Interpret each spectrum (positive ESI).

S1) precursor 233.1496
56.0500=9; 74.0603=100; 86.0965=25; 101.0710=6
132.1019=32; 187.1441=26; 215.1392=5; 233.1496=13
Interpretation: Ion C10H21N2O4+, likely [M+H]+ of C10H20N2O4; structure open. Class: Carboxylic acids and derivatives. Eluted at 0.6 min.
Peak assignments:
56.0500: C3H6N+
74.0603: C3H8NO+
86.0965: C5H12N+
101.0710: C4H9N2O+
132.1019: C6H14NO2+
187.1441: C9H19N2O2+ (loss of CH2O2)
215.1392: C10H19N2O3+ (loss of H2O)
233.1496: C10H21N2O4+ precursor
Chance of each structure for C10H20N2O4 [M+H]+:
Threonylleucine, CC(C)CC(NC(=O)C(N)C(C)O)C(=O)O 0.30
Thr-Ile, CCC(C)C(NC(=O)C(N)C(C)O)C(=O)O 0.10
none of these 0.60

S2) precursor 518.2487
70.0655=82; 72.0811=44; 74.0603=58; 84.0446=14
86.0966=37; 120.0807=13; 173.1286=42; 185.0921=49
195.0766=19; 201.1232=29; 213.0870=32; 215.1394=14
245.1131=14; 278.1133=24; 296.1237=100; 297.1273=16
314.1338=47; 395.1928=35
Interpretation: Fragments with one fitting formula: 86.0966 C5H12N+, 84.0446 C4H6NO+, 74.0603 C3H8NO+, 72.0811 C4H10N+, 70.0655 C4H8N+. Eluted at 0.6 min.

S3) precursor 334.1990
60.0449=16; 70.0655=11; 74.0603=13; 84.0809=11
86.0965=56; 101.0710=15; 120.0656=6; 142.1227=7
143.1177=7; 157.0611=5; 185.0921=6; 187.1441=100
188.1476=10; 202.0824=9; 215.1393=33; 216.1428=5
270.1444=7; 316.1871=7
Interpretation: Tentatively Leu-Thr-Thr, CC(C)CC(N)C(=O)NC(C(=O)NC(C(=O)O)C(C)O)C(C)O or a related isomer (C14H27N3O6, [M+H]+). Eluted at 0.6 min.
Peak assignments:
60.0449: C2H6NO+
70.0655: C4H8N+
74.0603: C3H8NO+
84.0809: C5H10N+
86.0965: C5H12N+
101.0710: C4H9N2O+
142.1227: C8H16NO+
143.1177: C7H15N2O+
157.0611: C6H9N2O3+
185.0921: C8H13N2O3+
187.1441: C9H19N2O2+
202.0824: C7H12N3O4+
215.1393: C10H19N2O3+
270.1444: C12H20N3O4+ (loss of C2H8O2)
316.1871: C14H26N3O5+ (loss of H2O)
Chance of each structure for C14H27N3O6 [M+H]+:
Leu-Thr-Thr, CC(C)CC(N)C(=O)NC(C(=O)NC(C(=O)O)C(C)O)C(C)O 0.28
Ile-Thr-Thr, CCC(C)C(N)C(=O)NC(C(=O)NC(C(=O)O)C(C)O)C(C)O 0.08
none of these 0.64

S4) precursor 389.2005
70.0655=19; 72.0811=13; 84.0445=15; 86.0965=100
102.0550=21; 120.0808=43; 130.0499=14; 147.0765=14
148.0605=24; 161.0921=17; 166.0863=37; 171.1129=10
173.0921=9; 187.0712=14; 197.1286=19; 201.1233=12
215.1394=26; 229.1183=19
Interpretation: Tentatively Leu-Glu-Gln, CC(C)CC(N)C(=O)NC(CCC(=O)O)C(=O)NC(CCC(N)=O)C(=O)O or a related isomer (C16H28N4O7, [M+H]+). Eluted at 0.6 min.
Peak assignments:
70.0655: C4H8N+
72.0811: C4H10N+
84.0445: C4H6NO+
86.0965: C5H12N+
102.0550: C4H8NO2+
130.0499: C5H8NO3+
147.0765: C5H11N2O3+
148.0605: C5H10NO4+
161.0921: C6H13N2O3+
166.0863: C9H12NO2+
171.1129: C8H15N2O2+
173.0921: C7H13N2O3+
187.0712: C7H11N2O4+
197.1286: C10H17N2O2+
201.1233: C9H17N2O3+
215.1394: C10H19N2O3+
229.1183: C10H17N2O4+

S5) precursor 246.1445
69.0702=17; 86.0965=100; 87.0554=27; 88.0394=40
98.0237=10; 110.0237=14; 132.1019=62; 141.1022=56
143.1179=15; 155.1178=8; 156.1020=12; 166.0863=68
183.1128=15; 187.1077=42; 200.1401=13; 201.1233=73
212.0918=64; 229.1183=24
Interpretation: Ion C10H20N3O4+, likely [M+H]+ of C10H19N3O4; structure open. Eluted at 0.6 min.
Peak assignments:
69.0702: C5H9+
86.0965: C5H12N+
87.0554: C3H7N2O+
88.0394: C3H6NO2+
98.0237: C4H4NO2+
110.0237: C5H4NO2+
132.1019: C6H14NO2+
141.1022: C7H13N2O+
143.1179: C7H15N2O+
155.1178: C8H15N2O+ (loss of C2H5NO3)
156.1020: C8H14NO2+ (loss of C2H6N2O2)
166.0863: C9H12NO2+ (loss of CH8N2O2)
183.1128: C9H15N2O2+ (loss of CH5NO2)
187.1077: C8H15N2O3+ (loss of C2H5NO)
200.1401: C9H18N3O2+ (loss of CH2O2)
201.1233: C9H17N2O3+ (loss of CH3NO)
229.1183: C10H17N2O4+ (loss of NH3)
Chance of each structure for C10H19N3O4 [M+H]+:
Asn-Leu, CC(C)CC(NC(=O)C(N)CC(N)=O)C(=O)O 0.12
Asparaginyl-Isoleucine, CCC(C)C(NC(=O)C(N)CC(N)=O)C(=O)O 0.04
none of these 0.84

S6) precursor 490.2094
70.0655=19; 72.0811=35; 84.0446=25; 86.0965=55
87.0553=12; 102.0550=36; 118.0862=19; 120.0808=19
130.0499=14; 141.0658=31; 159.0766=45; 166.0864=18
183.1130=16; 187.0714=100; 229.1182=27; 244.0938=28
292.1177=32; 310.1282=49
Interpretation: Fragments with one fitting formula: 159.0766 C6H11N2O3+, 141.0658 C6H9N2O2+, 130.0499 C5H8NO3+, 118.0862 C5H12NO2+, 102.0550 C4H8NO2+, 87.0553 C3H7N2O+, 86.0965 C5H12N+, 84.0446 C4H6NO+, 72.0811 C4H10N+, 70.0655 C4H8N+. Eluted at 0.6 min.

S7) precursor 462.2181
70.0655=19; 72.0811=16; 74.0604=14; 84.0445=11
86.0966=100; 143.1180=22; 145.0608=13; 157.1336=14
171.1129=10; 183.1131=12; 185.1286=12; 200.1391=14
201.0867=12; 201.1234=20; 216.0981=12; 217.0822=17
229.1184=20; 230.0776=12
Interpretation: Ion formula probably C18H32N5O9+. A better scan would help confirm this. Eluted at 0.6 min.
Peak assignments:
70.0655: C4H8N+
72.0811: C4H10N+
74.0604: C3H8NO+
84.0445: C4H6NO+
86.0966: C5H12N+
143.1180: C7H15N2O+
145.0608: C5H9N2O3+
157.1336: C8H17N2O+
171.1129: C8H15N2O2+
183.1131: C9H15N2O2+
185.1286: C9H17N2O2+
200.1391: C9H18N3O2+
201.0867: C8H13N2O4+
201.1234: C9H17N2O3+
216.0981: C8H14N3O4+
217.0822: C8H13N2O5+
229.1184: C10H17N2O4+
230.0776: C8H12N3O5+

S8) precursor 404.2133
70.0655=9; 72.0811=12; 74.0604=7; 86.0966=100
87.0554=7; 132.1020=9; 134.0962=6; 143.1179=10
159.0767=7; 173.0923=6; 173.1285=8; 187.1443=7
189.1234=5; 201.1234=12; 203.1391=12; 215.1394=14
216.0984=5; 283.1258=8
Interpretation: Tentative formulas, best first: C16H30N5O7+ (100% of fragment height). Fragments with one fitting formula: 134.0962 C9H12N+, 132.1020 C6H14NO2+, 87.0554 C3H7N2O+, 86.0966 C5H12N+, 74.0604 C3H8NO+, 72.0811 C4H10N+, 70.0655 C4H8N+. Eluted at 0.6 min.

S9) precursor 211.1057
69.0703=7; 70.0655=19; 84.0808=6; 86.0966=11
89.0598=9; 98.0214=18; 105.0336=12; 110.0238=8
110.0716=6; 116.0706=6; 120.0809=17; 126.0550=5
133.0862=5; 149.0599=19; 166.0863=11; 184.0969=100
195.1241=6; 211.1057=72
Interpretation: Ion formula probably C8H16N2NaO3+. A better scan would help confirm this. Eluted at 0.7 min.

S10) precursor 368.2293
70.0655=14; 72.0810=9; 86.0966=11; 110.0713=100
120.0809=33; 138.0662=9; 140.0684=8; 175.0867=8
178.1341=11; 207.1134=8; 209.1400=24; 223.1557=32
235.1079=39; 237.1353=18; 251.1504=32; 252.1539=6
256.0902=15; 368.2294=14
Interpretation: Tentatively CC(C)CC(N)C(=O)NC(Cc1cnc[nH]1)C(=O)NC(C(=O)O)C(C)C or a related isomer (C17H29N5O4, [M+H]+). Eluted at 0.7 min.
Peak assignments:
70.0655: C4H8N+
72.0810: C4H10N+
86.0966: C5H12N+
110.0713: C5H8N3+
138.0662: C6H8N3O+
175.0867: C10H11N2O+
178.1341: C10H16N3+
207.1134: C11H15N2O2+
209.1400: C10H17N4O+
223.1557: C11H19N4O+
235.1079: C12H15N2O3+
237.1353: C11H17N4O2+
251.1504: C12H19N4O2+
368.2294: C17H30N5O4+ precursor

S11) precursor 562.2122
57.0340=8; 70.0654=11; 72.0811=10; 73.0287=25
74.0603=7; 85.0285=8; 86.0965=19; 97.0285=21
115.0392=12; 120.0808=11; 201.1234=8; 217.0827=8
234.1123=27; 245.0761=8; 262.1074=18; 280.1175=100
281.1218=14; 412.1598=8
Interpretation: Ion formula probably C24H36NO14+. Eluted at 0.7 min.
Peak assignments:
57.0340: C3H5O+
70.0654: C4H8N+
72.0811: C4H10N+
73.0287: C3H5O2+
74.0603: C3H8NO+
85.0285: C4H5O2+
86.0965: C5H12N+
97.0285: C5H5O2+
115.0392: C5H7O3+
234.1123: C13H16NO3+
262.1074: C14H16NO4+
280.1175: C14H18NO5+
412.1598: C19H26NO9+

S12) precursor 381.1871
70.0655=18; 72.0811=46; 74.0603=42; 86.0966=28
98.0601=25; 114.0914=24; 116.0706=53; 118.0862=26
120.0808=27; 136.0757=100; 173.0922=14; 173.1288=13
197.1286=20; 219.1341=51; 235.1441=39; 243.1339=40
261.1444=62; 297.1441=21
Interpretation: Ion C15H29N2O9+, likely [M+H]+ of C15H28N2O9; structure open. Eluted at 0.7 min.
Peak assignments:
70.0655: C4H8N+
72.0811: C4H10N+
74.0603: C3H8NO+
86.0966: C5H12N+
98.0601: C5H8NO+
114.0914: C6H12NO+
116.0706: C5H10NO2+
118.0862: C5H12NO2+
136.0757: C8H10NO+
173.0922: C7H13N2O3+
173.1288: C8H17N2O2+
197.1286: C10H17N2O2+
219.1341: C9H19N2O4+
235.1441: C13H19N2O2+
243.1339: C11H19N2O4+
261.1444: C11H21N2O5+
297.1441: C14H21N2O5+ (loss of CH8O4)

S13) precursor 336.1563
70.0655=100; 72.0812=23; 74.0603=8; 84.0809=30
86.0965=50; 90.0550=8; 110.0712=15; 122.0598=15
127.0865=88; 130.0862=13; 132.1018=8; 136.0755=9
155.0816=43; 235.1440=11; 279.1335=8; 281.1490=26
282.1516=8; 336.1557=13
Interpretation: Tentatively Gly-Pro-Tyr, NCC(=O)N1CCCC1C(=O)NC(Cc1ccc(O)cc1)C(=O)O or a related isomer (C16H21N3O5, [M+H]+). Eluted at 0.7 min.
Peak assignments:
70.0655: C4H8N+
72.0812: C4H10N+
74.0603: C3H8NO+
84.0809: C5H10N+
86.0965: C5H12N+
90.0550: C3H8NO2+
110.0712: C5H8N3+
122.0598: C7H8NO+
127.0865: C6H11N2O+
130.0862: C6H12NO2+
132.1018: C6H14NO2+
136.0755: C8H10NO+
155.0816: C7H11N2O2+
235.1440: C13H19N2O2+
279.1335: C14H19N2O4+ (loss of C2H3NO)
281.1490: C14H21N2O4+ (loss of C2HNO)
336.1557: C16H22N3O5+ precursor
Chance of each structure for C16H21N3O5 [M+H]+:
Gly-Pro-Tyr, NCC(=O)N1CCCC1C(=O)NC(Cc1ccc(O)cc1)C(=O)O 0.35
none of these 0.65

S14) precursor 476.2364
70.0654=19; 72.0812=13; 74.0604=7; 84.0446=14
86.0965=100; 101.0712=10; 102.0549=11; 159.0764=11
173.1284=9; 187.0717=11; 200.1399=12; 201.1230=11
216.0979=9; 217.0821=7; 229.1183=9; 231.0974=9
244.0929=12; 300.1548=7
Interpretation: Ion C19H34N5O9+, likely [M+H]+ of C19H33N5O9; structure open. A better scan would help confirm this. Eluted at 0.7 min.
Peak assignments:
70.0654: C4H8N+
72.0812: C4H10N+
74.0604: C3H8NO+
84.0446: C4H6NO+
86.0965: C5H12N+
101.0712: C4H9N2O+
102.0549: C4H8NO2+
159.0764: C6H11N2O3+
173.1284: C8H17N2O2+
187.0717: C7H11N2O4+
200.1399: C9H18N3O2+
201.1230: C9H17N2O3+
216.0979: C8H14N3O4+
217.0821: C8H13N2O5+
229.1183: C10H17N2O4+
231.0974: C9H15N2O5+
244.0929: C9H14N3O5+
300.1548: C13H22N3O5+

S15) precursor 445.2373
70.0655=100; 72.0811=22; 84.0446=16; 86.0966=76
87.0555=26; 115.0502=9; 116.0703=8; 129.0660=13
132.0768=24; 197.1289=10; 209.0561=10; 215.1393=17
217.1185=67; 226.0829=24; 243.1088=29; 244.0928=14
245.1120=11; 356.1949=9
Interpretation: Ion formula probably C18H33N6O7+. A better scan would help confirm this. Eluted at 0.7 min.
Peak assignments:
70.0655: C4H8N+
72.0811: C4H10N+
84.0446: C4H6NO+
86.0966: C5H12N+
87.0555: C3H7N2O+
115.0502: C4H7N2O2+
116.0703: C5H10NO2+
129.0660: C5H9N2O2+
132.0768: C4H10N3O2+
197.1289: C10H17N2O2+
215.1393: C10H19N2O3+
226.0829: C9H12N3O4+
243.1088: C9H15N4O4+
244.0928: C9H14N3O5+

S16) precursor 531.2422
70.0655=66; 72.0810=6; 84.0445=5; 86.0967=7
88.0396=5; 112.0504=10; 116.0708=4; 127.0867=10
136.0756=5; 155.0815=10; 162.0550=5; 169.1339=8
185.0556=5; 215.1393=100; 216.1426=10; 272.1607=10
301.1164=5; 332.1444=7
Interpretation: Ion C21H35N6O10+, likely [M+H]+ of C21H34N6O10; structure open. Class: Polypeptides. Eluted at 0.7 min.
Peak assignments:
70.0655: C4H8N+
72.0810: C4H10N+
84.0445: C4H6NO+
86.0967: C5H12N+
88.0396: C3H6NO2+
112.0504: C4H6N3O+
116.0708: C5H10NO2+
127.0867: C6H11N2O+
136.0756: C8H10NO+
155.0815: C7H11N2O2+
162.0550: C9H8NO2+
169.1339: C9H17N2O+
185.0556: C7H9N2O4+
215.1393: C10H19N2O3+
272.1607: C12H22N3O4+
332.1444: C13H22N3O7+
Chance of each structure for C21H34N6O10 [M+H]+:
CC(C)C(NC(=O)C1CCCN1C(=O)CNC(=O)CNC(=O)C(CC(=O)O)NC(=O)C(N)CO)C(=O)O (in silico) 0.13
none of these 0.87

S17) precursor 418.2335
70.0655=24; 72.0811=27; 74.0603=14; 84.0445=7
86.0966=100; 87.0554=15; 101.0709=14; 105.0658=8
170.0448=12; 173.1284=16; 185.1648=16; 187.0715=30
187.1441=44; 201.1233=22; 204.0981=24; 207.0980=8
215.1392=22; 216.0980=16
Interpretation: Tentative formulas, best first: C22H32N3O5+ (100% of fragment height). Fragments with one fitting formula: 105.0658 C3H9N2O2+, 101.0709 C4H9N2O+, 87.0554 C3H7N2O+, 86.0966 C5H12N+, 84.0445 C4H6NO+, 74.0603 C3H8NO+, 72.0811 C4H10N+, 70.0655 C4H8N+. Eluted at 0.7 min.

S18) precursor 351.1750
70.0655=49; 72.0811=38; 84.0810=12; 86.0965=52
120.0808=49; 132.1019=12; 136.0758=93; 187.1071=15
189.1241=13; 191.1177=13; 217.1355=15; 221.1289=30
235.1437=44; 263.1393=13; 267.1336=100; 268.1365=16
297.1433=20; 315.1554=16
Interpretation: Ion C14H27N2O8+, likely [M+H]+ of C14H26N2O8; structure open. Eluted at 0.8 min.
Peak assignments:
70.0655: C4H8N+
72.0811: C4H10N+
84.0810: C5H10N+
86.0965: C5H12N+
132.1019: C6H14NO2+
136.0758: C8H10NO+
187.1071: C8H15N2O3+
189.1241: C8H17N2O3+
191.1177: C11H15N2O+
221.1289: C12H17N2O2+
235.1437: C13H19N2O2+
267.1336: C13H19N2O4+ (loss of CH8O4)
297.1433: C14H21N2O5+ (loss of 3 H2O)
315.1554: C14H23N2O6+ (loss of 2 H2O)

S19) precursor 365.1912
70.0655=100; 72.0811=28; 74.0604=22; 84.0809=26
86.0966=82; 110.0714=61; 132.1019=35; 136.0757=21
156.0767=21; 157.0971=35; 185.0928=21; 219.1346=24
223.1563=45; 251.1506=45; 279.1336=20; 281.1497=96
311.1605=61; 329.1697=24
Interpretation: Ion C15H29N2O8+, likely [M+H]+ of C15H28N2O8; structure open. Eluted at 0.8 min.
Peak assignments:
70.0655: C4H8N+
72.0811: C4H10N+
74.0604: C3H8NO+
84.0809: C5H10N+
86.0966: C5H12N+
132.1019: C6H14NO2+
136.0757: C8H10NO+
157.0971: C7H13N2O2+
185.0928: C8H13N2O3+
219.1346: C9H19N2O4+
223.1563: C13H21NO2+•
251.1506: C14H21NO3+•
279.1336: C14H19N2O4+ (loss of CH10O4)
281.1497: C14H21N2O4+ (loss of CH8O4)
311.1605: C15H23N2O5+ (loss of 3 H2O)
329.1697: C15H25N2O6+ (loss of 2 H2O)

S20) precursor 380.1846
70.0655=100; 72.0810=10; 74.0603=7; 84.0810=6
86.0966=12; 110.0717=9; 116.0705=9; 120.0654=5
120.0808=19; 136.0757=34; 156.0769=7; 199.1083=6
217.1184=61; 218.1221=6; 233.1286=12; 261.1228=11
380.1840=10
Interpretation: Tentative formulas, best first: C15H30N3O6S+ (100% of fragment height). Fragments with one fitting formula: 116.0705 C5H10NO2+, 86.0966 C5H12N+, 84.0810 C5H10N+, 74.0603 C3H8NO+, 72.0810 C4H10N+, 70.0655 C4H8N+. Eluted at 0.8 min.

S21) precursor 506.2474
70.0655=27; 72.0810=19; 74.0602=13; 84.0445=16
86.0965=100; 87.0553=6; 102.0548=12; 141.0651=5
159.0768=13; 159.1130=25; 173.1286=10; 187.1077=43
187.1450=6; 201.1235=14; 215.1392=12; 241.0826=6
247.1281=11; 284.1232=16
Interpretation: Fragments with one fitting formula: 141.0651 C6H9N2O2+, 102.0548 C4H8NO2+, 87.0553 C3H7N2O+, 86.0965 C5H12N+, 84.0445 C4H6NO+, 74.0602 C3H8NO+, 72.0810 C4H10N+, 70.0655 C4H8N+. Eluted at 0.8 min.

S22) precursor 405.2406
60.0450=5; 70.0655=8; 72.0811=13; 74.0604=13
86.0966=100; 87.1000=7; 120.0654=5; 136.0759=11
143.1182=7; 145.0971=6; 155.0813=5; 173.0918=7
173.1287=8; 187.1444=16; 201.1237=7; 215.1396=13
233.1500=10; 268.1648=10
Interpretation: Tentative formulas, best first: C19H37N2O5S+ (91% of fragment height). Fragments with one fitting formula: 173.0918 C7H13N2O3+, 145.0971 C6H13N2O2+, 143.1182 C7H15N2O+, 136.0759 C8H10NO+, 86.0966 C5H12N+, 74.0604 C3H8NO+, 72.0811 C4H10N+, 70.0655 C4H8N+, 60.0450 C2H6NO+. Eluted at 0.8 min.

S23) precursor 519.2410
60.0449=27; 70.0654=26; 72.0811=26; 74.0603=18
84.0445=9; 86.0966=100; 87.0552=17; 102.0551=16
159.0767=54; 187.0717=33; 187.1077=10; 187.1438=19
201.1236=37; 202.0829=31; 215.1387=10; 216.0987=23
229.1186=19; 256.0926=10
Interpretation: Fragments with one fitting formula: 102.0551 C4H8NO2+, 87.0552 C3H7N2O+, 86.0966 C5H12N+, 84.0445 C4H6NO+, 74.0603 C3H8NO+, 72.0811 C4H10N+, 70.0654 C4H8N+, 60.0449 C2H6NO+. Eluted at 0.8 min.

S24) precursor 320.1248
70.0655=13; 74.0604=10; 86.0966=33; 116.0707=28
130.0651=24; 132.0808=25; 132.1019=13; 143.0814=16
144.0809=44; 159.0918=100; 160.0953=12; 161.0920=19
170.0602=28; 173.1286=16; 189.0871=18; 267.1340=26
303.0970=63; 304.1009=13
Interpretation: Likely Tryptophyl-Aspartate, NC(Cc1c[nH]c2ccccc12)C(=O)NC(CC(=O)O)C(=O)O or a close isomer (C15H17N3O5, [M+H]+). Class: Carboxylic acids and derivatives. Eluted at 0.8 min.
Peak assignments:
70.0655: C4H8N+
74.0604: C3H8NO+
86.0966: C5H12N+
116.0707: C5H10NO2+
130.0651: C9H8N+
132.0808: C9H10N+
143.0814: C6H11N2O2+
144.0809: C10H10N+
159.0918: C10H11N2+
161.0920: C6H13N2O3+
170.0602: C11H8NO+
189.0871: C7H13N2O4+
303.0970: C15H15N2O5+ (loss of NH3)
Chance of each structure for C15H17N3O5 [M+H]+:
Tryptophyl-Aspartate, NC(Cc1c[nH]c2ccccc12)C(=O)NC(CC(=O)O)C(=O)O 0.71
none of these 0.29

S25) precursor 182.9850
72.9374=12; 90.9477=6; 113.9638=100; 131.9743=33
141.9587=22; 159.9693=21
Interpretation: Reads as inorganic or metal-containing ion. Eluted at 0.8 min.

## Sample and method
Species: Mus musculus
Acquired on: Q Exactive
Preparation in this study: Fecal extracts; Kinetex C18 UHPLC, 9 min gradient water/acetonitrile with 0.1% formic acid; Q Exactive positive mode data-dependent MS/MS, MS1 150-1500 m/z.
Strain: C57BL/6N
Method: C18 UHPLC, Q Exactive, positive mode
Material: feces
Data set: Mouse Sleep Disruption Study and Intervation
